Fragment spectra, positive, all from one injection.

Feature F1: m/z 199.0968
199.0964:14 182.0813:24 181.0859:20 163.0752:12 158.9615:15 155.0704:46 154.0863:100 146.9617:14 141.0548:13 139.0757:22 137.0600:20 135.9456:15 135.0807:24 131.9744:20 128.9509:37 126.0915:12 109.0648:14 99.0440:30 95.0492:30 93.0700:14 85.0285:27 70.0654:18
Mass differences fit H2O to 181.0859, 2 H2O to 163.0752, C2H4O2 to 139.0757, CH2O2 + H2O to 135.0807. By mass alone: 155.0704 C8H11O3+, 154.0863 C8H12NO2+, 141.0548 C7H9O3+, 139.0757 C8H11O2+, 137.0600 C8H9O2+, 135.0807 C9H11O+, 126.0915 C7H12NO+, 109.0648 C7H9O+, 99.0440 C5H7O2+, 95.0492 C6H7O+, 93.0700 C7H9+, 85.0285 C4H5O2+, 70.0654 C4H8N+. Possible markers: 70.0654 (proline immonium). Formula: undetermined. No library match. Retention 0.6 min.

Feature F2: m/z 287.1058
287.1059:7[C12H19N2O4S+ (precursor)] 264.8727:7 259.0747:23[C10H15N2O4S+ (C2H4 lost)] 242.0483:15[C10H12NO4S+ (C2H7N lost)] 241.0642:11[C10H13N2O3S+ (C2H6O lost)] 230.0813:6 229.0643:4[C9H13N2O3S+ (C3H6O lost)] 215.1211:6[C10H19N2OS+ (C2O3 lost)] 198.0588:11[C9H12NO2S+ (C3H7NO2 lost)] 184.0430:9[C8H10NO2S+] 170.0634:21[C8H12NOS+] 160.0062:8[C5H6NO3S+] 138.0376:10[C7H8NS+] 127.0213:17[C6H7OS+] 116.0343:21[C4H6NO3+] 116.0166:57[C4H6NOS+] 101.0710:33[C4H9N2O+] 95.0491:20[C6H7O+] 88.0216:100[C3H6NS+] 86.0965:5[C5H12N+] 72.0446:43[C3H6NO+] 70.0654:4[C4H8N+]
C12H19N2O4S+; most likely C12H18N2O4S as [M+H]+. No structure assigned. Estimated probability 0.81. Retention 0.7 min.
Possible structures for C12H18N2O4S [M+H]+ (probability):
  CN(C)Cc1ccc(CSCCNC(=O)C(=O)O)o1 (in silico): 22%
  something else: 78%

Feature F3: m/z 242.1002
242.0999:100[C9H17NNaO5+ (precursor)] 225.1233:8 224.0904:11[C9H15NNaO4+ (H2O lost)] 207.1015:7 197.1287:13 185.1650:18 165.0546:8[C9H9O3+ (H8NNaO2 lost)] 153.0525:9[C6H10NaO3+ (C3H7NO2 lost)] 132.1020:6[C6H14NO2+] 129.0659:7 123.0441:13[C7H7O2+] 112.0369:7[C3H7NNaO2+] 109.0649:6[C7H9O+] 100.1121:16[C6H14N+] 99.0440:6[C5H7O2+] 98.0965:24[C6H12N+] 95.0490:9[C6H7O+] 86.0965:18[C5H12N+] 84.0808:8[C5H10N+] 84.0445:17[C4H6NO+] 72.0446:14[C3H6NO+] 70.0654:15[C4H8N+]
Tentatively pantothenic acid, CC(C)(CO)C(O)C(=O)NCCC(=O)O (C9H17NO5, [M+Na]+). This scan alone may not settle the call. Estimated probability 0.54. Retention 0.6 min.
Possible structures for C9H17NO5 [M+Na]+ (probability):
  pantothenic acid, CC(C)(CO)C(O)C(=O)NCCC(=O)O: 54%
  something else: 46%

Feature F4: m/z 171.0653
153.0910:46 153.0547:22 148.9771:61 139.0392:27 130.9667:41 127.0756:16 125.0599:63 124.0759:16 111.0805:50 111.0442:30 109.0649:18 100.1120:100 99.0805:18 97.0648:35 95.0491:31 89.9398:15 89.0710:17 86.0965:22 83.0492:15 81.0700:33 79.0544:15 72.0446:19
Mass differences fit CH4O to 139.0392, CH2O2 to 125.0599, C2H4O2 to 111.0442, C2H2O3 to 97.0648. By mass alone: 153.0547 C8H9O3+, 139.0392 C7H7O3+, 127.0756 C7H11O2+, 125.0599 C7H9O2+, 111.0805 C7H11O+, 111.0442 C6H7O2+, 109.0649 C7H9O+, 99.0805 C6H11O+, 97.0648 C6H9O+, 95.0491 C6H7O+, 89.0710 C3H9N2O+, 83.0492 C5H7O+, 81.0700 C6H9+, 79.0544 C6H7+. Formula: undetermined. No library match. Retention 0.6 min.

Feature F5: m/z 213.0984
196.0972:5 195.1133:4 186.1067:9 185.1036:100[C7H13N4O2+ (CO lost)] 179.0704:3 170.0800:29[C6H10N4O2+•] 169.0861:5 169.0609:4 168.0660:8 167.0706:5 155.0702:4 151.1117:3 151.0390:3 140.0708:5[C7H10NO2+ (CH3N3O lost)] 126.0552:3 125.0058:6 109.0649:7 99.0441:5[C5H7O2+] 95.0490:9[C6H7O+] 88.0757:12[C4H10NO+] 72.0811:4 70.0654:4
C8H13N4O3+; most likely C8H12N4O3 as [M+H]+. No structure assigned. Estimated probability 0.86. Retention 0.7 min.
Possible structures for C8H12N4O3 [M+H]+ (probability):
  CN(C=O)c1c(N)n(C)c(=O)n(C)c1=O: 48%
  something else: 52%

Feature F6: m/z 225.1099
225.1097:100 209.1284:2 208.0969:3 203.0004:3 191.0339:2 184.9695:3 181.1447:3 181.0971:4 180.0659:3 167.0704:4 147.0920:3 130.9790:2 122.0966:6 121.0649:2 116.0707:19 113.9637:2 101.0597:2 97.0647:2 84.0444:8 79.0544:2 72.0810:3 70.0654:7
By mass alone: 147.0920 C9H11N2+, 122.0966 C8H12N+, 116.0707 C5H10NO2+, 101.0597 C5H9O2+, 97.0647 C6H9O+, 72.0810 C4H10N+, 70.0654 C4H8N+. Possible markers: 70.0654 (proline immonium). Tentative formulas, best first: C8H13N6O2+, score 0.36. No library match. Retention 0.7 min.

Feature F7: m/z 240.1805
224.0908:4 223.1074:3 222.1125:10 222.0763:3 211.9407:4 196.1265:10 195.1230:100[C8H19O5+ (C2H7N lost)] 194.0814:2 193.9305:6 180.0658:2 177.1122:8[C8H17O4+ (C2H9NO lost)] 176.1072:3 176.0709:3 163.0752:3 151.0966:6[C6H15O4+ (C4H11NO lost)] 133.0861:36 107.0704:5[C4H11O3+] 95.0490:6[C6H7O+] 89.0597:58[C4H9O2+] 84.0808:4 83.0605:3 70.0653:6
Likely 3,6,9,12-Tetraoxatetradecan-1-ol, CCOCCOCCOCCOCCO (C10H22O5, [M+NH4]+). Class: Organooxygen compounds. Estimated probability 0.70. Retention 0.6 min.
Possible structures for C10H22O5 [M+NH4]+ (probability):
  3,6,9,12-Tetraoxatetradecan-1-ol, CCOCCOCCOCCOCCO: 70%
  something else: 30%

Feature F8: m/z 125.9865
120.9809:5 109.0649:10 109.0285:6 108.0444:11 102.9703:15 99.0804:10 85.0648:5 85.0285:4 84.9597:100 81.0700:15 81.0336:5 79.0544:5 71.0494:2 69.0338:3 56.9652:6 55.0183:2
Likely calcium adduct ion: CaC3H4NO2+. Estimated probability 0.65. Retention 0.7 min.

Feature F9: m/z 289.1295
289.1294:100[C14H17N4O3+ (precursor)] 272.1274:3 244.0815:8 231.0847:8 230.0811:61[C13H12NO3+ (CH5N3 lost)] 226.0709:38 212.0704:10[C13H10NO2+ (CH7N3O lost)] 208.0604:10 180.0658:13[C9H10NO3+] 159.0760:4[C6H11N2O3+] 137.0600:5[C8H9O2+] 132.1021:3 131.0819:5[C5H11N2O2+] 116.0708:13[C5H10NO2+] 109.0648:4[C7H9O+] 99.0441:4[C5H7O2+] 86.0964:9[C5H12N+] 84.0808:4[C5H10N+] 81.0336:7[C5H5O+] 72.0811:5[C4H10N+] 70.0654:39[C4H8N+] 60.0561:9
Ion formula probably C14H17N4O3+. Estimated probability 0.57. Retention 0.7 min.

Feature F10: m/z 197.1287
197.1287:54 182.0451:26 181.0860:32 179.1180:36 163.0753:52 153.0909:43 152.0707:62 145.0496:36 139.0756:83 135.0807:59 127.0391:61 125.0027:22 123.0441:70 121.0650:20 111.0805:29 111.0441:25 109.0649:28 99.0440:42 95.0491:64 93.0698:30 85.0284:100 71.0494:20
Mass differences fit H2O to 179.1180, C2H7N to 152.0707. By mass alone: 152.0707 C8H10NO2+, 139.0756 C8H11O2+, 135.0807 C9H11O+, 123.0441 C7H7O2+, 121.0650 C8H9O+, 111.0805 C7H11O+, 111.0441 C6H7O2+, 109.0649 C7H9O+, 99.0440 C5H7O2+, 95.0491 C6H7O+, 93.0698 C7H9+, 85.0284 C4H5O2+, 71.0494 C4H7O+. Formula: undetermined. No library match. Retention 0.8 min.

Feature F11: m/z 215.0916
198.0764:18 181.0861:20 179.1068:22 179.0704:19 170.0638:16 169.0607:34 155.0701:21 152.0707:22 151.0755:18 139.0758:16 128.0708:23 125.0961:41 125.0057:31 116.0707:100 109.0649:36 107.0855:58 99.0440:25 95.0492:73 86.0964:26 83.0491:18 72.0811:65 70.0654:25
Mass differences fit 2 H2O to 179.0704, C2H4O2 to 155.0701, CH2O2 + H2O to 151.0755, C5H8O4 to 83.0491. By mass alone: 169.0607 C7H9N2O3+, 155.0701 C8H11O3+, 152.0707 C8H10NO2+, 151.0755 C9H11O2+, 139.0758 C8H11O2+, 125.0961 C8H13O+, 109.0649 C7H9O+, 107.0855 C8H11+, 99.0440 C5H7O2+, 95.0492 C6H7O+, 83.0491 C5H7O+, 72.0811 C4H10N+, 70.0654 C4H8N+. Possible markers: 70.0654 (proline immonium). Formula: undetermined. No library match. Retention 0.6 min.

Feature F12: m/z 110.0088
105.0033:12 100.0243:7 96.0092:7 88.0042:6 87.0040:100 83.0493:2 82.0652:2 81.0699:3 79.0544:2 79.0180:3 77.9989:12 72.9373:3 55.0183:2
Likely magnesium adduct ion: MgC3H4NO2+. Estimated probability 0.94. Retention 0.8 min.

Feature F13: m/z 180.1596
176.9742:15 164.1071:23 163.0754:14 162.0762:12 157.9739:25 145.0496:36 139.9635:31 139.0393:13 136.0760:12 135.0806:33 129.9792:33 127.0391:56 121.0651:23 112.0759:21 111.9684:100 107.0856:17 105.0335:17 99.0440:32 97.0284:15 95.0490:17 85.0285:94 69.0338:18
Likely inorganic or metal-containing ion. This scan alone may not settle the call. Estimated probability 0.78. Retention 0.6 min.

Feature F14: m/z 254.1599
238.1070:23 238.0708:31 236.0921:42 210.1131:66 209.1020:100[C8H17O6+ (C2H7N lost)] 192.0660:39 191.0914:41[C8H15O5+ (C2H9NO lost)] 190.0865:28 180.9899:79 164.0708:21 163.0964:82[C7H15O4+ (C3H9NO2 lost)] 162.0912:21 160.0539:21 152.9951:41 126.0551:85[C6H8NO2+] 124.0760:20[C7H10NO+] 103.0390:43[C4H7O3+] 87.0441:61[C4H7O2+] 85.0648:25[C5H9O+] 84.0809:45[C5H10N+] 81.0336:21[C5H5O+] 70.0654:21[C4H8N+]
Ion formula probably C10H24NO6+. This scan alone may not settle the call. Estimated probability 0.81. Retention 0.6 min.

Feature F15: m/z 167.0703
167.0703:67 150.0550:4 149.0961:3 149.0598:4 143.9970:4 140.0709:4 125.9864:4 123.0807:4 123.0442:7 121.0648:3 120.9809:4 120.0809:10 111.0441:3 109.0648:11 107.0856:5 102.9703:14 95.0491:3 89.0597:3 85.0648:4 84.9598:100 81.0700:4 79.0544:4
Ion formula C9H11O3+; adduct and structure open. Some main peaks are unassigned, so the spectrum may be mixed. Retention 0.7 min.
